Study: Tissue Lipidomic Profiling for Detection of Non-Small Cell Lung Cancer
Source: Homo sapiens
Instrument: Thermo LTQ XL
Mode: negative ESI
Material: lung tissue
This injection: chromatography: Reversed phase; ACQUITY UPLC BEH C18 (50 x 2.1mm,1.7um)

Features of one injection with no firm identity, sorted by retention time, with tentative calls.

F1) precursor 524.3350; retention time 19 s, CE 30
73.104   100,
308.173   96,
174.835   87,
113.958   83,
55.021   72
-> Best ion formula, uncertain: C25H51NO8P-. Some main peaks are unassigned, so the spectrum may be mixed.

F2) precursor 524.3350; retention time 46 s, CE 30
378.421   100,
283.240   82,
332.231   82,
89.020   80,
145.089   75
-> Best ion formula, uncertain: C25H51NO8P-. This scan alone may not settle the call. Some main peaks are unassigned, so the spectrum may be mixed.

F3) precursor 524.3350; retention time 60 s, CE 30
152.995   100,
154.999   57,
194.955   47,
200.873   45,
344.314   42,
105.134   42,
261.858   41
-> Best ion formula, uncertain: C25H51NO8P-.

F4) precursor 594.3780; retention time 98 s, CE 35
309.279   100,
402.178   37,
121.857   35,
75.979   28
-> Likely the lipid LPC 20:1 (C28H56NO7P, [M+HCOO]-). Confidence 0.81.
Annotated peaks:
  309.279 C20H37O2-

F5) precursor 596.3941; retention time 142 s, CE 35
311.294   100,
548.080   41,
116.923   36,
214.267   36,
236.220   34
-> Best ion formula, uncertain: C29H59NO9P-. Some main peaks are unassigned, so the spectrum may be mixed.

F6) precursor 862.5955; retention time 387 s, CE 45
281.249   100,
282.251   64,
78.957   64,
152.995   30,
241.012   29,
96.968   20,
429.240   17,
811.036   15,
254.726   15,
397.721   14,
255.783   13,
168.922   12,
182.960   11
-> Best ion formula, uncertain: C49H85NO9P-. The spectrum may be mixed.

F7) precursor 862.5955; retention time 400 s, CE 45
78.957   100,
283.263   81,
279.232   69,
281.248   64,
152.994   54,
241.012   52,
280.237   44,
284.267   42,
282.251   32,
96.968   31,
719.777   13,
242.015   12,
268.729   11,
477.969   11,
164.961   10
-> Best ion formula, uncertain: C49H85NO9P-. The spectrum may be mixed.

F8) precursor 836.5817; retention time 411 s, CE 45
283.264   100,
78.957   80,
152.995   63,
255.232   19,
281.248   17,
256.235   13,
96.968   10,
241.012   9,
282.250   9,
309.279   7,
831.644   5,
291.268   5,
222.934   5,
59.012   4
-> Best ion formula, uncertain: C47H83NO9P-. The call may need more than this one scan. The spectrum may be mixed.
